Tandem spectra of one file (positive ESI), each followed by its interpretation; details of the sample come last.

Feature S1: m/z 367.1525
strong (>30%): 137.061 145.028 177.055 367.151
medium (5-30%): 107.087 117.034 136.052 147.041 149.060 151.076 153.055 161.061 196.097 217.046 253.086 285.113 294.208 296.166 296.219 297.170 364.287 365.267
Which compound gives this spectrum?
By mass alone: 153.055 C8H9O3+. tR 377 s.

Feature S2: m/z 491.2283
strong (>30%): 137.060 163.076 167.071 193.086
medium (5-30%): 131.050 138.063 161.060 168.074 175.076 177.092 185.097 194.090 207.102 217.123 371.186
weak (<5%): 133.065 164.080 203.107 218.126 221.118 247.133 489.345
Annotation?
[M+H]+ of C26H34O9; best candidate, uncertain: COc1cc(CCC(CC(CCc2cc(OC)c(O)c(OC)c2)OC(C)=O)OC(C)=O)ccc1O. Likely class: Diarylheptanoids. tR 353 s.
Ranked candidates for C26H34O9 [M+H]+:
  COc1cc(CCC(CC(CCc2cc(OC)c(O)c(OC)c2)OC(C)=O)OC(C)=O)ccc1O, p=67%
  not listed, p=33%
Fragment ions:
  m/z 131.050 C9H7O+
  m/z 133.065 C9H9O+
  m/z 161.060 C10H9O2+
  m/z 163.076 C10H11O2+
  m/z 167.071 C9H11O3+
  m/z 175.076 C11H11O2+
  m/z 177.092 C11H13O2+
  m/z 185.097 C13H13O+
  m/z 193.086 C11H13O3+
  m/z 207.102 C12H15O3+
  m/z 217.123 C14H17O2+
  m/z 247.133 C15H19O3+
  m/z 371.186 C22H27O5+

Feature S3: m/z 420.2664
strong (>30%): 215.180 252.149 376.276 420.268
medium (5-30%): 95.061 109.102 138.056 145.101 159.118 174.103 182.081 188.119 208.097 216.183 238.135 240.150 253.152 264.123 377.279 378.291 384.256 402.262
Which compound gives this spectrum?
Best ion formula, uncertain: C26H34N3O2+. Another ion of the same compound would help confirm this. tR 358 s.
Fragment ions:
  m/z 95.061 C5H7N2+
  m/z 109.102 C8H13+
  m/z 138.056 C7H8NO2+
  m/z 145.101 C11H13+
  m/z 159.118 C12H15+
  m/z 174.103 C10H12N3+
  m/z 188.119 C11H14N3+
  m/z 215.180 C16H23+
  m/z 238.135 C15H16N3+
  m/z 240.150 C15H18N3+
  m/z 252.149 C16H18N3+
  m/z 376.276 C25H34N3+ (CO2 lost)
  m/z 420.268 precursor

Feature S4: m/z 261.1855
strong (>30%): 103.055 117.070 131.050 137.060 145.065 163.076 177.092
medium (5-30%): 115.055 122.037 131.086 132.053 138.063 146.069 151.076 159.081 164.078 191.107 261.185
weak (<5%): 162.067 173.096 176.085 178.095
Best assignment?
[M+H-H2O]+ of C17H26O3; a weak lead is Paradol, CCCCCCCC(=O)CCc1ccc(O)c(OC)c1 or something close to it. Likely class: Phenols. tR 375 s.
Ranked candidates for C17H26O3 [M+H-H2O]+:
  Paradol, CCCCCCCC(=O)CCc1ccc(O)c(OC)c1, p=39%
  not listed, p=61%
Fragment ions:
  m/z 103.055 C8H7+
  m/z 115.055 C9H7+
  m/z 117.070 C9H9+
  m/z 131.050 C9H7O+
  m/z 131.086 C10H11+
  m/z 145.065 C10H9O+
  m/z 151.076 C9H11O2+
  m/z 159.081 C11H11O+
  m/z 163.076 C10H11O2+ (C7H14 lost)
  m/z 173.096 C12H13O+ (C5H12O lost)
  m/z 177.092 C11H13O2+ (C6H12 lost)
  m/z 191.107 C12H15O2+ (C5H10 lost)
  m/z 261.185 precursor

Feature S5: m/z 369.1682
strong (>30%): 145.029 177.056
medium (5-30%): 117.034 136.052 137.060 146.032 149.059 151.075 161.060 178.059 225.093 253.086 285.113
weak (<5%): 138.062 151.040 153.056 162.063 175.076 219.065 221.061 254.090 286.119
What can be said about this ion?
Best ion formula, uncertain: C20H26NaO5+. tR 368 s.
Fragment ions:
  m/z 117.034 C8H5O+
  m/z 145.029 C9H5O2+
  m/z 149.059 C9H9O2+
  m/z 151.075 C9H11O2+
  m/z 161.060 C10H9O2+
  m/z 177.056 C10H9O3+
  m/z 285.113 C17H17O4+ (C3H9NaO lost)

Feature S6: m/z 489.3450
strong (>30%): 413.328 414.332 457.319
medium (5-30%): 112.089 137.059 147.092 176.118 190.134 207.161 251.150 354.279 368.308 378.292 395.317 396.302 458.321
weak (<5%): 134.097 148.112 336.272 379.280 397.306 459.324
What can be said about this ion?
Tentative formulas, best first: C27H45N4O4+ (92% of fragment height). Precursor loses CH4O to 457.319. By mass alone: 147.092 C9H11N2+. tR 374 s.

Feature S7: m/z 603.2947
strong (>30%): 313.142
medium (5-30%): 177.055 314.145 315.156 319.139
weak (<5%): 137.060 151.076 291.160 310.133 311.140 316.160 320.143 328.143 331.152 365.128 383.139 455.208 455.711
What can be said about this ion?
Best ion formula, uncertain: C34H44NaO8+. tR 363 s.
Fragment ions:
  m/z 177.055 C10H9O3+
  m/z 313.142 C17H22NaO4+
  m/z 315.156 C17H24NaO4+

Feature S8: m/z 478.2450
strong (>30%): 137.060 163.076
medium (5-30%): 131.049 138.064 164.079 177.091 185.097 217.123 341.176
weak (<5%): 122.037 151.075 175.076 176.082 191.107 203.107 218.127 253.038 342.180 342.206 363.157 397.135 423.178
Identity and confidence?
[M+NH4]+ of C25H32O8; best candidate, uncertain: Diacetoxy-1,7-bis-(4-hydroxy-3-methoxy-phenyl)heptane, COc1cc(CCC(CC(CCc2ccc(O)c(OC)c2)OC(C)=O)OC(C)=O)ccc1O. Likely class: Diarylheptanoids. tR 360 s.
Ranked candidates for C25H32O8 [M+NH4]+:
  Diacetoxy-1,7-bis-(4-hydroxy-3-methoxy-phenyl)heptane, COc1cc(CCC(CC(CCc2ccc(O)c(OC)c2)OC(C)=O)OC(C)=O)ccc1O, p=60%
  not listed, p=40%
Fragment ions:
  m/z 131.049 C9H7O+
  m/z 163.076 C10H11O2+
  m/z 177.091 C11H13O2+
  m/z 185.097 C13H13O+
  m/z 217.123 C14H17O2+
  m/z 341.176 C21H25O4+

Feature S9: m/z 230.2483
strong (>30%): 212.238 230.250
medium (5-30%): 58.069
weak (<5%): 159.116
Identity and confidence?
Ion C14H32NO+, likely [M+H]+ of C14H31NO; structure open. tR 366 s.
Ranked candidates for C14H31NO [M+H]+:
  12-(dimethylamino)dodecan-6-ol, CCCCCC(O)CCCCCCN(C)C, p=28%
  CCCCCCCCC(CN(C)C)C(C)O (in silico), p=4%
  not listed, p=68%
Fragment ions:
  m/z 212.238 C14H30N+ (H2O lost)
  m/z 230.250 precursor

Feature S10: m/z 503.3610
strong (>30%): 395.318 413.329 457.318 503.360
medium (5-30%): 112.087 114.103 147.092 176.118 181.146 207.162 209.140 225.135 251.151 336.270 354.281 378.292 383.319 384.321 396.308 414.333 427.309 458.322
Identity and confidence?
Tentative formulas, best first: C28H47N4O4+ (85% of fragment height). Precursor loses C2H6O to 457.318. By mass alone: 147.092 C9H11N2+, 114.103 C5H12N3+, 112.087 C5H10N3+. tR 371 s.

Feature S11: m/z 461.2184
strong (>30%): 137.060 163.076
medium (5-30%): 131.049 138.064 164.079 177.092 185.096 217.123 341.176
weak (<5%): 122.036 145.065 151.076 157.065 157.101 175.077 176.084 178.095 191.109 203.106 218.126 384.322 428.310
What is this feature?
[M+H]+ of C25H32O8; best candidate, uncertain: Diacetoxy-1,7-bis-(4-hydroxy-3-methoxy-phenyl)heptane, COc1cc(CCC(CC(CCc2ccc(O)c(OC)c2)OC(C)=O)OC(C)=O)ccc1O. tR 360 s.
Ranked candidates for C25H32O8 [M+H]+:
  Diacetoxy-1,7-bis-(4-hydroxy-3-methoxy-phenyl)heptane, COc1cc(CCC(CC(CCc2ccc(O)c(OC)c2)OC(C)=O)OC(C)=O)ccc1O, p=67%
  not listed, p=33%
Fragment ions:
  m/z 131.049 C9H7O+
  m/z 163.076 C10H11O2+
  m/z 177.092 C11H13O2+
  m/z 185.096 C13H13O+
  m/z 217.123 C14H17O2+
  m/z 341.176 C21H25O4+

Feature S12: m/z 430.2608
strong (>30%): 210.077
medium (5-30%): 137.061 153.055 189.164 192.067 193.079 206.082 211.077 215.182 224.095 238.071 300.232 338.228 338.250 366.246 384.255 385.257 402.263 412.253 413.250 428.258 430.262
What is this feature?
Best ion formula, uncertain: C25H36NO5+. tR 371 s.
Fragment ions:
  m/z 153.055 C8H9O3+
  m/z 189.164 C14H21+
  m/z 206.082 C11H12NO3+
  m/z 210.077 C10H12NO4+
  m/z 238.071 C11H12NO5+
  m/z 300.232 C20H30NO+
  m/z 338.250 C23H32NO+ (C2H4O4 lost)
  m/z 384.255 C24H34NO3+ (CH2O2 lost)
  m/z 402.263 C24H36NO4+ (CO lost)

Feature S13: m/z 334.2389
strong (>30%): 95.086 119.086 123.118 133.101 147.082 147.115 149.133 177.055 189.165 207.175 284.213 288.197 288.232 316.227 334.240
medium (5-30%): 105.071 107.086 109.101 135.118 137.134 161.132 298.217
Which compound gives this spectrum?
Ion C20H32NO3+, likely [M+H]+ of C20H31NO3; structure open. tR 362 s.
Ranked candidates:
  CCCCCCCCCCNC(=O)C=Cc1ccc(O)c(OC)c1 as [M+H]+ (in silico), p=11%
  C=C1CCC2C(C)(C)CCCC2(C)C1C=CC1=CC(=O)OC1O as [M+NH4]+, p=5%
  not listed, p=84%
Fragment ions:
  m/z 95.086 C7H11+
  m/z 105.071 C8H9+
  m/z 107.086 C8H11+
  m/z 109.101 C8H13+
  m/z 119.086 C9H11+
  m/z 123.118 C9H15+
  m/z 133.101 C10H13+
  m/z 135.118 C10H15+
  m/z 147.082 C10H11O+
  m/z 149.133 C11H17+
  m/z 161.132 C12H17+
  m/z 177.055 C10H9O3+
  m/z 189.165 C14H21+
  m/z 207.175 C14H23O+
  m/z 288.197 C18H26NO2+ (C2H6O lost)
  m/z 288.232 C19H30NO+ (CH2O2 lost)
  m/z 298.217 C20H28NO+ (2 H2O lost)
  m/z 316.227 C20H30NO2+ (H2O lost)
  m/z 334.240 precursor

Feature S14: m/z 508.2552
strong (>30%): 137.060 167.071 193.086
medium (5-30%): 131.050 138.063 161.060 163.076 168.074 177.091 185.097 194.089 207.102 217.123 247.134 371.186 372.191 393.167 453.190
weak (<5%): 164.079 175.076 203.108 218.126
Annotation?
[M+NH4]+ of C26H34O9; best candidate, uncertain: COc1cc(CCC(CC(CCc2cc(OC)c(O)c(OC)c2)OC(C)=O)OC(C)=O)ccc1O. Likely class: Diarylheptanoids. tR 353 s.
Ranked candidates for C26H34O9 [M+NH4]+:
  COc1cc(CCC(CC(CCc2cc(OC)c(O)c(OC)c2)OC(C)=O)OC(C)=O)ccc1O, p=55%
  not listed, p=45%
Fragment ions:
  m/z 131.050 C9H7O+
  m/z 161.060 C10H9O2+
  m/z 163.076 C10H11O2+
  m/z 167.071 C9H11O3+
  m/z 175.076 C11H11O2+
  m/z 177.091 C11H13O2+
  m/z 185.097 C13H13O+
  m/z 193.086 C11H13O3+
  m/z 203.108 C13H15O2+
  m/z 207.102 C12H15O3+
  m/z 217.123 C14H17O2+
  m/z 247.134 C15H19O3+
  m/z 371.186 C22H27O5+

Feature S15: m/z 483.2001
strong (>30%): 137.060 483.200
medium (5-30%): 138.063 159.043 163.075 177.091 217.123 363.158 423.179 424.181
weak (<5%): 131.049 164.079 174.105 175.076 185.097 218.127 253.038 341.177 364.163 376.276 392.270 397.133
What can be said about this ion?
[M+Na]+ of C25H32O8; best candidate, uncertain: Diacetoxy-1,7-bis-(4-hydroxy-3-methoxy-phenyl)heptane, COc1cc(CCC(CC(CCc2ccc(O)c(OC)c2)OC(C)=O)OC(C)=O)ccc1O. Likely class: Diarylheptanoids. tR 359 s.
Ranked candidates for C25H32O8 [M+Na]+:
  Diacetoxy-1,7-bis-(4-hydroxy-3-methoxy-phenyl)heptane, COc1cc(CCC(CC(CCc2ccc(O)c(OC)c2)OC(C)=O)OC(C)=O)ccc1O, p=66%
  not listed, p=34%
Fragment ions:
  m/z 131.049 C9H7O+
  m/z 159.043 C8H8NaO2+
  m/z 163.075 C10H11O2+
  m/z 177.091 C11H13O2+
  m/z 185.097 C13H13O+
  m/z 217.123 C14H17O2+
  m/z 341.177 C21H25O4+
  m/z 363.158 C21H24NaO4+
  m/z 423.179 C23H28NaO6+ (C2H4O2 lost)
  m/z 483.200 precursor

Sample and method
Source given for the study: food metagenome
Instrument: maXis
Preparation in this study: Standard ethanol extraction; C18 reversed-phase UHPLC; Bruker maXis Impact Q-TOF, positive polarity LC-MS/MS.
Study design: Untargeted metabolomics survey of many fruits, vegetables and herbs as part of the Global FoodOmics project. Each food item is extracted with ethanol and profiled by LC-MS/MS, with solvent blanks between samples.
Sample metadata: extract: ethanol; material: raw ginger; method: C18 RP-UHPLC, positive mode LC-MS/MS, Bruker maXis Impact
Project: GFOP - Food - Plate2 fruit vegetable
MassIVE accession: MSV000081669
